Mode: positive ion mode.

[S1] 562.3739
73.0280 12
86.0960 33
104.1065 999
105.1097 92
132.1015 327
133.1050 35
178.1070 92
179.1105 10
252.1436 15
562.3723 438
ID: [M+H]+ of C32H51NO7; probably LDGCC 22:6, CCC=CCC=CCC=CCC=CCC=CCC=CCCC(=O)OCC(O)COC(OCC[N+](C)(C)C)C(=O)[O-] or a near isomer. RT = 8.8 min.
Annotated peaks: 104.1065: C5H14NO+; 132.1015: C6H14NO2+; 178.1070: C7H16NO4+; 562.3723: precursor
Candidates for C32H51NO7 [M+H]+, with the chance of each: LDGCC 22:6, CCC=CCC=CCC=CCC=CCC=CCC=CCCC(=O)OCC(O)COC(OCC[N+](C)(C)C)C(=O)[O-] 0.80; none of these 0.20

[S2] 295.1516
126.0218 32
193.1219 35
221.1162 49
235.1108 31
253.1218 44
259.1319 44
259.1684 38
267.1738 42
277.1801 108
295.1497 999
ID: Ion formula probably C14H24NaO5+. This ion alone may not settle the call. RT = 7.3 min

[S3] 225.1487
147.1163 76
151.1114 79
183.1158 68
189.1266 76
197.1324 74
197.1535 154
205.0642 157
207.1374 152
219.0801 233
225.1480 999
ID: Likely formula C13H20O3 ([M+H]+, ion C13H21O3+). RT = 7.5 min.
Annotated peaks: 147.1163: C11H15+ (C2H6O3 lost); 151.1114: C10H15O+ (C3H6O2 lost); 189.1266: C13H17O+ (2 H2O lost); 197.1535: C12H21O2+ (CO lost); 207.1374: C13H19O2+ (H2O lost); 225.1480: precursor

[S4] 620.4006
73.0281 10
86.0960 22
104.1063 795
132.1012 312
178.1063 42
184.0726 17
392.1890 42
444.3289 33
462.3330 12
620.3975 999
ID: Candidate ion formulas, none certain: C31H58NO11+ (score 0.56, explains 96%). If C31H58NO11+: fragment formulas: 444.3289 C24H46NO6+, 392.1890 C17H30NO9+, 178.1063 C7H16NO4+. RT = 8.7 min

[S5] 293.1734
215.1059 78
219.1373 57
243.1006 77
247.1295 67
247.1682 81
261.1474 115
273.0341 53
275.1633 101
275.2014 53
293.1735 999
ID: Losses from the precursor: C2H6O to 247.1295. RT = 7.5 min

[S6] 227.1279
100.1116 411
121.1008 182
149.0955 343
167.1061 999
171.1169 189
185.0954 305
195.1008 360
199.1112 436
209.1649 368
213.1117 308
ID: Likely formula C12H18O4 ([M+H]+, ion C12H19O4+). This scan alone may not settle the call. RT = 7.2 min.
Annotated peaks: 121.1008: C9H13+; 149.0955: C10H13O+ (C2H6O3 lost); 167.1061: C10H15O2+ (C2H4O2 lost); 195.1008: C11H15O3+ (CH4O lost); 213.1117: C11H17O4+ (CH2 lost)

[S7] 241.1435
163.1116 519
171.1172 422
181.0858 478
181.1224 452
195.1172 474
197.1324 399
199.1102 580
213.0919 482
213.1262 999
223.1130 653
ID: Composition C13H21O4+; not identified further. This scan alone may not settle the call. RT = 8.0 min

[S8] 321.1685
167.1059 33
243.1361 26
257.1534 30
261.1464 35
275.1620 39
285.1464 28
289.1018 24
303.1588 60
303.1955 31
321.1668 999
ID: Losses from the precursor: 2 H2O to 285.1464, CH2O2 to 275.1620, C2H4O2 to 261.1464. RT = 7.0 min

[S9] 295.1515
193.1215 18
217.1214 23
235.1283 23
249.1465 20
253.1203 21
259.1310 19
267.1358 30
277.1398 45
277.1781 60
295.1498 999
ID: Ion formula probably C14H24NaO5+. This scan alone may not settle the call. RT = 7.0 min

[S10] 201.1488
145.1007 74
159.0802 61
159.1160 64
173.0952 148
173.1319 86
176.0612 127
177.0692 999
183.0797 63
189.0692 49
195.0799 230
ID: Ion formula probably C11H21O3+. This spectrum alone may not be enough to confirm it. RT = 7.5 min

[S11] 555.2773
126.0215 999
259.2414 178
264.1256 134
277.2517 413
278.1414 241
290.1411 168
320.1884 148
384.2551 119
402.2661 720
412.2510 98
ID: Likely formula C24H46N2O8S2 ([M+H]+, ion C24H47N2O8S2+). RT = 6.8 min.
Annotated peaks: 126.0215: C2H8NO3S+; 259.2414: C19H31+; 264.1256: C11H22NO4S+; 277.2517: C19H33O+; 278.1414: C12H24NO4S+; 290.1411: C13H24NO4S+; 320.1884: C15H30NO4S+; 384.2551: C21H38NO3S+; 402.2661: C21H40NO4S+; 412.2510: C22H38NO4S+

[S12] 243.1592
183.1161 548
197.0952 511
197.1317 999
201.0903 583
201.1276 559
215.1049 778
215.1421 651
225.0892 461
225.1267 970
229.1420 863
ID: Composition C13H23O4+; not identified further. This ion alone may not settle the call. RT = 7.8 min

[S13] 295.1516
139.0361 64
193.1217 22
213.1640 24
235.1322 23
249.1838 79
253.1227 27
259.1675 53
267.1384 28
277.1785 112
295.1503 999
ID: Ion formula probably C14H24NaO5+. This spectrum alone may not be enough to confirm it. RT = 7.7 min

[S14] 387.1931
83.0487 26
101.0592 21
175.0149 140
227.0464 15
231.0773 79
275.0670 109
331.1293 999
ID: Ion formula probably C21H32KO4+. This ion alone may not settle the call. RT = 8.4 min.
Annotated peaks: 175.0149: C8H8KO2+; 231.0773: C12H16KO2+; 275.0670: C13H16KO4+; 331.1293: C17H24KO4+ (C4H8 lost)

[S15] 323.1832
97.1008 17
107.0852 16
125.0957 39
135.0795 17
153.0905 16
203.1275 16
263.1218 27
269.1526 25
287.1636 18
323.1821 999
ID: Small ions: 153.0905 C9H13O2+, 135.0795 C9H11O+, 125.0957 C8H13O+, 107.0852 C8H11+, 97.1008 C7H13+. RT = 7.8 min

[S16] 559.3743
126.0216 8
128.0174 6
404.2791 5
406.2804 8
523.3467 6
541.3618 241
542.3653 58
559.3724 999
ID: Ion formula probably C32H51N2O6+. RT = 6.8 min.
Annotated peaks: 541.3618: C32H49N2O5+ (H2O lost); 559.3724: precursor
Candidates for C32H50N2O6 [M+H]+, with the chance of each: CC1CC(C)CC(C)C(O)C(C#N)=CC=CCC(C2CCCC2C(=O)N2CCOCC2)OC(=O)CC(O)C(C)C1 0.12; CC1(C)CC(C(CC(=O)O)NC(=O)CON=C2C=C3CCC4C(CCC5(C)C4CCC5(C)O)C3(C)CC2)CCO1 0.04; none of these 0.84

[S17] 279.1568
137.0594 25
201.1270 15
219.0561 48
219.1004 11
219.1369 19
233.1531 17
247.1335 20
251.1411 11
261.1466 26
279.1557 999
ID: Ion formula probably C14H24NaO4+. This ion alone may not settle the call. RT = 7.3 min

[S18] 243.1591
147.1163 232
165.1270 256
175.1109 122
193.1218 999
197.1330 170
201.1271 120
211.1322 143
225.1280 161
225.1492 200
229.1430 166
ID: Likely formula C13H22O4 ([M+H]+, ion C13H23O4+). This scan alone may not settle the call. RT = 7.3 min.
Annotated peaks: 147.1163: C11H15+ (C2H8O4 lost); 165.1270: C11H17O+ (C2H6O3 lost); 175.1109: C12H15O+ (CH8O3 lost); 193.1218: C12H17O2+ (CH6O2 lost); 211.1322: C12H19O3+ (CH4O lost); 229.1430: C12H21O4+ (CH2 lost)

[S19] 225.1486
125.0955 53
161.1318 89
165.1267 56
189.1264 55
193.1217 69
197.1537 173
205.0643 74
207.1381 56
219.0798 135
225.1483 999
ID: Likely formula C13H20O3 ([M+H]+, ion C13H21O3+). RT = 7.3 min.
Annotated peaks: 125.0955: C8H13O+; 161.1318: C12H17+ (CH2O2 + H2O lost); 165.1267: C11H17O+ (C2H4O2 lost); 189.1264: C13H17O+ (2 H2O lost); 193.1217: C12H17O2+ (CH4O lost); 197.1537: C12H21O2+ (CO lost); 225.1483: precursor

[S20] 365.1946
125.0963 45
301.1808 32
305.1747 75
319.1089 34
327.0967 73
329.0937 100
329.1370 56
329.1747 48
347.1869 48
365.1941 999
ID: Ion formula probably C18H30NaO6+. This scan alone may not settle the call. RT = 7.6 min

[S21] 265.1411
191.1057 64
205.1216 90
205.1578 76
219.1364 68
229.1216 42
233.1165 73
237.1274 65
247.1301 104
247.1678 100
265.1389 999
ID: Ion formula probably C13H22NaO4+. This spectrum alone may not be enough to confirm it. RT = 6.7 min

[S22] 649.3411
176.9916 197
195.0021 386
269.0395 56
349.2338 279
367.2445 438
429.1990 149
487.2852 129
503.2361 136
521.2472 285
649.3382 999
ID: Composition C29H54NaO14+; not identified further. This scan alone may not settle the call. RT = 8.4 min

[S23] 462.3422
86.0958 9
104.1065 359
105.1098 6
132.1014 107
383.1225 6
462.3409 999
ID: [M+H]+ of C24H47NO7; a weak lead is LDGCC 14:0, CCCCCCCCCCCCCC(=O)OCC(O)COC(OCC[N+](C)(C)C)C(=O)[O-] or something close to it. RT = 8.7 min.
Annotated peaks: 104.1065: C5H14NO+; 132.1014: C6H14NO2+; 462.3409: precursor
Candidates for C24H47NO7 [M+H]+, with the chance of each: LDGCC 14:0, CCCCCCCCCCCCCC(=O)OCC(O)COC(OCC[N+](C)(C)C)C(=O)[O-] 0.63; none of these 0.37

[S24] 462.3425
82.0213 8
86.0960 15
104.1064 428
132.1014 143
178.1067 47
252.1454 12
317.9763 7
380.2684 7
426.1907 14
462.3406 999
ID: [M+H]+ of C24H47NO7; a weak lead is LDGCC 14:0, CCCCCCCCCCCCCC(=O)OCC(O)COC(OCC[N+](C)(C)C)C(=O)[O-] or something close to it. RT = 8.5 min.
Annotated peaks: 104.1064: C5H14NO+; 132.1014: C6H14NO2+; 178.1067: C7H16NO4+; 462.3406: precursor
Candidates for C24H47NO7 [M+H]+, with the chance of each: LDGCC 14:0, CCCCCCCCCCCCCC(=O)OCC(O)COC(OCC[N+](C)(C)C)C(=O)[O-] 0.62; none of these 0.38

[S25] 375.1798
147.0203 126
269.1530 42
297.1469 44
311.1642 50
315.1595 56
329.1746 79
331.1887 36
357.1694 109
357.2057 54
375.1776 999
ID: Likely formula C21H26O6 ([M+H]+, ion C21H27O6+). RT = 6.8 min

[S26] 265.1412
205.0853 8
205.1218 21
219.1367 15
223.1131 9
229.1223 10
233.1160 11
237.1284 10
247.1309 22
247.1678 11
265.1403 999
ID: Ion formula probably C13H22NaO4+. This spectrum alone may not be enough to confirm it. RT = 6.7 min

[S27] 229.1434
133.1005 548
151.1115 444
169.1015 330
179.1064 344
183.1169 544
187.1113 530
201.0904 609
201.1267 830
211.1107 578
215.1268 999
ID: Ion formula probably C12H21O4+. RT = 6.9 min

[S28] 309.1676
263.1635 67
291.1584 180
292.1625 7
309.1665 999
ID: Composition C15H26NaO5+; not identified further. This ion alone may not settle the call. RT = 8.1 min

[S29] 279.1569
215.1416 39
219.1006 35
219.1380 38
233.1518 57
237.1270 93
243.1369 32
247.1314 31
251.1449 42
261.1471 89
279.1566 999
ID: Ion formula probably C14H24NaO4+. This ion alone may not settle the call. RT = 7.0 min

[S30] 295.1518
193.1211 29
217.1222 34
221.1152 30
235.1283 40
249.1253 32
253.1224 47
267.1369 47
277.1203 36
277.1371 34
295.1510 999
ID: Ion formula probably C14H24NaO5+. This scan alone may not settle the call. RT = 6.7 min

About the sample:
Source given for the study: environmental samples
Instrument: LTQ Orbitrap Elite
Study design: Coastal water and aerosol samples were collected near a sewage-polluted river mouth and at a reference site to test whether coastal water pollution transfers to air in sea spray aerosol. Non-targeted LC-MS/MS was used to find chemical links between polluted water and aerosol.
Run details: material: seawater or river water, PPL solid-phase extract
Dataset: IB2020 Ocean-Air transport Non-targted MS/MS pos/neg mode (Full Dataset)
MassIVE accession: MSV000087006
